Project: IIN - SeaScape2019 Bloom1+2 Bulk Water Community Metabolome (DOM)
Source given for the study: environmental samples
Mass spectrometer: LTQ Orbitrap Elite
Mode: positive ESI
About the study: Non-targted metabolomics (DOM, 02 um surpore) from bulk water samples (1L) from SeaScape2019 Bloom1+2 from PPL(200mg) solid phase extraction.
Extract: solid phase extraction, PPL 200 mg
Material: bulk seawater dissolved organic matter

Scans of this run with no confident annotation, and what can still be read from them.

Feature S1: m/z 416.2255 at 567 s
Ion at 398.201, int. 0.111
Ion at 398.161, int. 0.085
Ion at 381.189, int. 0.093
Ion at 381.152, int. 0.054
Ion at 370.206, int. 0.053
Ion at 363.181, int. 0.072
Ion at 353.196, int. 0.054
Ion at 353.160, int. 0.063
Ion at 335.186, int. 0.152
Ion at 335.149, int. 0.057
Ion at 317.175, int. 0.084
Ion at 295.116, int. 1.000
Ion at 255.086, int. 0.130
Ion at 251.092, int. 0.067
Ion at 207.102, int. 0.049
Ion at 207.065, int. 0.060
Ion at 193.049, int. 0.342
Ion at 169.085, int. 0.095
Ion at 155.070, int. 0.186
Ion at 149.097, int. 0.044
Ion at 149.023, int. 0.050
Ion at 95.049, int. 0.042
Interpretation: Ion C20H34NO8+, likely [M+NH4]+ of C20H30O8; structure open.

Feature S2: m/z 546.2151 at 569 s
Ion at 546.217, int. 0.688 "C24H36NO13+ (precursor)"
Ion at 423.128, int. 0.067
Ion at 342.161, int. 0.045
Ion at 341.154, int. 0.050
Ion at 281.102, int. 0.205 "C14H17O6+"
Ion at 266.093, int. 0.074
Ion at 242.864, int. 0.045
Ion at 237.076, int. 0.053 "C12H13O5+"
Ion at 207.065, int. 0.036
Ion at 193.050, int. 0.082
Ion at 182.153, int. 1.000 "C11H20NO+"
Ion at 173.094, int. 0.052
Ion at 167.092, int. 0.051
Ion at 163.074, int. 0.038
Ion at 147.101, int. 0.096 "C7H15O3+"
Ion at 133.086, int. 0.135 "C6H13O3+"
Ion at 122.072, int. 0.052
Ion at 117.054, int. 0.137 "C5H9O3+"
Ion at 103.075, int. 0.074 "C5H11O2+"
Ion at 89.059, int. 0.190 "C4H9O2+"
Ion at 87.044, int. 0.059 "C4H7O2+"
Ion at 59.049, int. 0.066 "C3H7O+"
Interpretation: Ion formula C24H36NO13+; adduct and structure open. A better scan would help confirm this. Estimated probability 0.93.

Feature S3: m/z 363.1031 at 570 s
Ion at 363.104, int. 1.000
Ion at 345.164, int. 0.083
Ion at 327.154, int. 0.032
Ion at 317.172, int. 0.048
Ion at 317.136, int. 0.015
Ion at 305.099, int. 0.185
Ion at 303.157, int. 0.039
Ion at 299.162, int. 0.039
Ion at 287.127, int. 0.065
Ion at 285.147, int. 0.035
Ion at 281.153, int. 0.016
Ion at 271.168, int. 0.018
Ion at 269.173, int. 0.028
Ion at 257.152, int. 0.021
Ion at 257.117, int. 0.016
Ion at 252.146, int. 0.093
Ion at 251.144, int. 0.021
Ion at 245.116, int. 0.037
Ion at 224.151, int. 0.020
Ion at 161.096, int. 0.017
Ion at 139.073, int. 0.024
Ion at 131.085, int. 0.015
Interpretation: Tentative composition C16H20NaO8+. Another ion of the same compound would help confirm this.

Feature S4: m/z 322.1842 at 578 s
Ion at 316.293, int. 0.022
Ion at 304.156, int. 0.065
Ion at 211.010, int. 0.021
Ion at 203.090, int. 0.171 "C9H15O5+"
Ion at 193.080, int. 0.023
Ion at 169.032, int. 0.021
Ion at 157.049, int. 1.000 "C7H9O4+"
Ion at 112.892, int. 0.029
Ion at 83.995, int. 0.023
Ion at 71.952, int. 0.022
Ion at 59.944, int. 0.020
Interpretation: Ion C14H28NO7+, likely [M+NH4]+ of C14H24O7; structure open. A better scan would help confirm this. Estimated probability 0.89.

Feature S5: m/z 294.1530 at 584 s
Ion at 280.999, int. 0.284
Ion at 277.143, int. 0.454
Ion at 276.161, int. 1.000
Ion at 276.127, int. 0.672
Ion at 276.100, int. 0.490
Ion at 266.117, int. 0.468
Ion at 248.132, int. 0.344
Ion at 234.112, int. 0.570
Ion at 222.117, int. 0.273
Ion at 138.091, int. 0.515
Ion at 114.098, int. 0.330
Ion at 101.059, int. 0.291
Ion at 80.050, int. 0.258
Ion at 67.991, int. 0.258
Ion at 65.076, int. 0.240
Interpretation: Tentative composition C12H24NO7+. A better scan would help confirm this.

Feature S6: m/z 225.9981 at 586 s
Ion at 225.999, int. 0.753 "C9H8NO2S2+ (precursor)"
Ion at 207.988, int. 1.000 "C9H6NOS2+ (H2O lost)"
Ion at 198.004, int. 0.057 "C8H8NOS2+ (CO lost)"
Ion at 179.993, int. 0.475 "C8H6NS2+ (CH2O2 lost)"
Interpretation: [M+H]+ of C9H7NO2S2, probably 2-(1,3-benzothiazol-2-ylsulfanyl)acetic acid, O=C(O)CSc1nc2ccccc2s1. Estimated probability 0.79.
Possible structures for C9H7NO2S2 [M+H]+ (probability): 2-(1,3-benzothiazol-2-ylsulfanyl)acetic acid, O=C(O)CSc1nc2ccccc2s1 (79%); not listed (21%)

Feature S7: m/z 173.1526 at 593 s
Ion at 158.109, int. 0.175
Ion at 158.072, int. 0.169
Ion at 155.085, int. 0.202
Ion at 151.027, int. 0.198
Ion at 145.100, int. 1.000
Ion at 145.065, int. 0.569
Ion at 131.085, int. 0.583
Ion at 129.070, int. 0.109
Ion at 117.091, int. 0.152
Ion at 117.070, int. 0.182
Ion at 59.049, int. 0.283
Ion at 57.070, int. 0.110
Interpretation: Ion formula C10H21O2+; adduct and structure open.

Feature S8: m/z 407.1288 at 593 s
Ion at 407.130, int. 1.000 "C18H24NaO9+ (precursor)"
Ion at 389.196, int. 0.012
Ion at 389.156, int. 0.009
Ion at 371.186, int. 0.009
Ion at 371.147, int. 0.005
Ion at 361.163, int. 0.007
Ion at 353.175, int. 0.006
Ion at 349.125, int. 0.204 "C16H22NaO7+ (C2H2O2 lost)"
Ion at 343.189, int. 0.007
Ion at 343.154, int. 0.006
Ion at 335.108, int. 0.014 "C15H20NaO7+ (C3H4O2 lost)"
Ion at 329.175, int. 0.007
Ion at 325.179, int. 0.005
Ion at 305.100, int. 0.005
Ion at 291.047, int. 0.118 "C12H12NaO7+"
Ion at 265.188, int. 0.006
Ion at 193.050, int. 0.008 "C10H9O4+"
Ion at 135.081, int. 0.005
Interpretation: Tentative composition C18H24NaO9+. Estimated probability 0.68.

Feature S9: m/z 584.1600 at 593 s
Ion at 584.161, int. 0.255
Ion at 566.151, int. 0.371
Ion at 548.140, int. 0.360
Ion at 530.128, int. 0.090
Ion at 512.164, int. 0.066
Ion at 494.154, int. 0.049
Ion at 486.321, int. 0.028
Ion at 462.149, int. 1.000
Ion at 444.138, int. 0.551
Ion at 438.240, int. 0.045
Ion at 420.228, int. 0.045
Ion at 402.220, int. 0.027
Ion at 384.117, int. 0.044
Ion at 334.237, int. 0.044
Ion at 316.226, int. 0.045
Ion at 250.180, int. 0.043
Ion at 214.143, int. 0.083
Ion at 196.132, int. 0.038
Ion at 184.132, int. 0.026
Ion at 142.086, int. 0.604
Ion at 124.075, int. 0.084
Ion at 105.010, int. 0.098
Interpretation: Precursor loses H2O to 566.151, 2 H2O to 548.140. Low-mass fragments fit 142.086 C7H12NO2+, 124.075 C7H10NO+.

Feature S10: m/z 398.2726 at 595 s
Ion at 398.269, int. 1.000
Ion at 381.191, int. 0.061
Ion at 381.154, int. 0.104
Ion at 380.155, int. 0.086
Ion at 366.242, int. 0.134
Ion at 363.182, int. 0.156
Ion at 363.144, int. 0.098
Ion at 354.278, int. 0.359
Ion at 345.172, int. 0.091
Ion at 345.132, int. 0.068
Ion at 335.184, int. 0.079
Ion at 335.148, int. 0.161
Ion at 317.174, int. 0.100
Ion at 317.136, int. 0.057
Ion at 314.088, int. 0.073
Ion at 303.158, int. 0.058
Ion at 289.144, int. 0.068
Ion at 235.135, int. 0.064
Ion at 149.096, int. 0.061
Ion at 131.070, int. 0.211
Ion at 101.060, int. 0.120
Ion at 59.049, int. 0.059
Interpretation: Low-mass fragments fit 131.070 C6H11O3+, 101.060 C5H9O2+, 59.049 C3H7O+.

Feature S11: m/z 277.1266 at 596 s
Ion at 259.169, int. 0.046
Ion at 259.132, int. 0.112
Ion at 259.096, int. 0.049
Ion at 249.148, int. 0.022
Ion at 249.126, int. 0.026
Ion at 241.122, int. 0.029
Ion at 235.130, int. 0.052
Ion at 231.137, int. 0.090
Ion at 231.101, int. 0.039
Ion at 219.101, int. 0.023
Ion at 217.122, int. 0.062
Ion at 217.085, int. 0.034
Ion at 213.127, int. 0.042
Ion at 203.142, int. 0.022
Ion at 203.106, int. 0.032
Ion at 189.127, int. 0.029
Ion at 185.044, int. 0.026
Ion at 171.116, int. 0.022
Ion at 157.049, int. 1.000 "C7H9O4+"
Ion at 149.023, int. 0.060 "C8H5O3+"
Ion at 133.049, int. 0.063 "C5H9O4+"
Ion at 129.018, int. 0.039
Interpretation: Likely Triethyl citrate, CCOC(=O)CC(O)(CC(=O)OCC)C(=O)OCC or a close isomer (C12H20O7, [M+H]+). Estimated probability 0.78.
Possible structures for C12H20O7 [M+H]+ (probability): Triethyl citrate, CCOC(=O)CC(O)(CC(=O)OCC)C(=O)OCC (45%); diethyl 3-hydroxy-3-(2-methoxyacetyl)pentanedioate, CCOC(=O)CC(O)(CC(=O)OCC)C(=O)COC (3%); not listed (52%)

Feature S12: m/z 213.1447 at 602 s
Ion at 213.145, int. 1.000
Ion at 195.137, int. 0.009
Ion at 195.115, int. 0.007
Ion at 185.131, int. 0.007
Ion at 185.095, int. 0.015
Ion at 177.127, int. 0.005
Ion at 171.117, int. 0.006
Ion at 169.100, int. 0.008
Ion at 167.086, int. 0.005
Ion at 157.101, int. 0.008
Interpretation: Tentative composition C10H22NaO3+. Another ion of the same compound would help confirm this.

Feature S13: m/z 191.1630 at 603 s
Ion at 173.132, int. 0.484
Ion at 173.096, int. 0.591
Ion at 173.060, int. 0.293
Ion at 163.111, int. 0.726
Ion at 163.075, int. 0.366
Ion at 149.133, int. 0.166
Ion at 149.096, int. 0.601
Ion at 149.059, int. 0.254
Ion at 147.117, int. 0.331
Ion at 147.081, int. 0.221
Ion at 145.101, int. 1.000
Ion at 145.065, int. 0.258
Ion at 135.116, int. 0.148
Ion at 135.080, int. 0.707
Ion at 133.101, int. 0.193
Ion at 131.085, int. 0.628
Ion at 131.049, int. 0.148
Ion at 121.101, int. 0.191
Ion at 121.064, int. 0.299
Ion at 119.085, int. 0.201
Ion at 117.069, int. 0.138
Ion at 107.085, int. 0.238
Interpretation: Ion C10H23O3+, likely [M+H]+ of C10H22O3; structure open.

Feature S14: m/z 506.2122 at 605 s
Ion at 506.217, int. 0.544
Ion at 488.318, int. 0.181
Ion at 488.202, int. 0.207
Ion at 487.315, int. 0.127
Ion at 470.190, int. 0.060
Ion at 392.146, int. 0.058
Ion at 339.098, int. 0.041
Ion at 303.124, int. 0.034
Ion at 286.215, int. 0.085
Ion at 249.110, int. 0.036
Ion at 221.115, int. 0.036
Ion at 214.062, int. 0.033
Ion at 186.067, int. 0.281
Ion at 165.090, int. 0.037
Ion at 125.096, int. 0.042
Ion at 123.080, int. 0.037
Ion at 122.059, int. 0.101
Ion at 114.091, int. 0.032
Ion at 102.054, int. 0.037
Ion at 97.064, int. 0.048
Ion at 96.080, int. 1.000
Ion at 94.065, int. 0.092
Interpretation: Precursor loses H2O to 488.202. Low-mass fragments fit 122.059 C7H8NO+, 96.080 C6H10N+, 94.065 C6H8N+.

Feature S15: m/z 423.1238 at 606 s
Ion at 423.124, int. 0.882 "C18H24NaO10+ (precursor)"
Ion at 391.099, int. 1.000 "C17H20NaO9+ (CH4O lost)"
Ion at 365.120, int. 0.290 "C16H22NaO8+ (C2H2O2 lost)"
Ion at 333.094, int. 0.085 "C15H18NaO7+ (C3H6O3 lost)"
Ion at 193.049, int. 0.028
Interpretation: Ion C18H24NaO10+, likely [M+Na]+ of C18H24O10; structure open. Estimated probability 0.84.
Possible structures for C18H24O10 [M+Na]+ (probability): COC(=O)C1=C(O)C(C(=O)OC)C2(O)C(C(=O)OC)C(C)CC1C2C(=O)OC (25%); not listed (75%)
